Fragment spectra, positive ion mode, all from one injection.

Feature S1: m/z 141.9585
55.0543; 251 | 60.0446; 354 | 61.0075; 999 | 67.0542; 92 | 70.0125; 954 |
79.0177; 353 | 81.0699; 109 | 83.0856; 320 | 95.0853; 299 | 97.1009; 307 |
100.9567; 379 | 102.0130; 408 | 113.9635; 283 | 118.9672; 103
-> Likely iron adduct ion: FeC3H4NO2+. This scan alone may not settle the call. Estimated probability 0.95. RT 514 s.

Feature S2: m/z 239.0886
59.0493; 319 (C3H7O+) | 91.0543; 42 (C7H7+) | 99.9975; 38 | 103.0750; 58 (C5H11O2+) | 105.0333; 999 (C7H5O+) |
119.0856; 44 (C9H11+) | 149.0602; 56 (C9H9O2+ loss of CH7NaO3) | 163.0751; 865 (C10H11O2+ loss of H5NaO3) | 198.0202; 62 | 211.9066; 52 |
219.1028; 53 | 239.0889; 528 (C10H16NaO5+ precursor)
-> [M+Na]+ of C10H16O5; best candidate, uncertain: Lactone G (AA-DEG), O=C1CCCCC(=O)OCCOCCO1. This ion alone may not settle the call. Estimated probability 0.58. RT 514 s.

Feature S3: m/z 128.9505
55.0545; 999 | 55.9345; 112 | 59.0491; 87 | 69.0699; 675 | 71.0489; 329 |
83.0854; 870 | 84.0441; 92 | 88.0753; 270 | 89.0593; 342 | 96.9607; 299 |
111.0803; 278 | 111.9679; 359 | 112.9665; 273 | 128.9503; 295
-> Best ion formula, uncertain: C2H3Cl2O2+. This spectrum alone may not be enough to confirm it. Much of the strong signal is not assigned to this ion. RT 514 s.

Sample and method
Listed for the study as a whole: Aspergillaceae sp., Meruliaceae sp.
MS platform: Q Exactive Plus
Run details: material: surface swab of wetted wood coupon (microbial growth); method: reverse phase LC-MS/MS, Q Exactive Plus; extract: ethanol swab extract
Data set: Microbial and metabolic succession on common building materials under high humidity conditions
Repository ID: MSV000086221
